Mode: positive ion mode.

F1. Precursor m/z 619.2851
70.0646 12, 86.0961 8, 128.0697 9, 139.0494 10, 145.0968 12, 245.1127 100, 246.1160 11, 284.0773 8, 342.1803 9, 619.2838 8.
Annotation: By mass alone: 139.0494 C6H7N2O2+, 86.0961 C5H12N+, 70.0646 C4H8N+. Eluted at 571 s.

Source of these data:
Organism: Burkholderia
Mass spectrometer: impact
Preparation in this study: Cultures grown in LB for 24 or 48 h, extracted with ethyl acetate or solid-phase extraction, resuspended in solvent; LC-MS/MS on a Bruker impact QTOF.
Time: 24 h
Medium: LB
Extract: solid-phase extraction
Strain: Burkholderia cenocepacia C5424
Study: Burkholderia trimethoprim LB
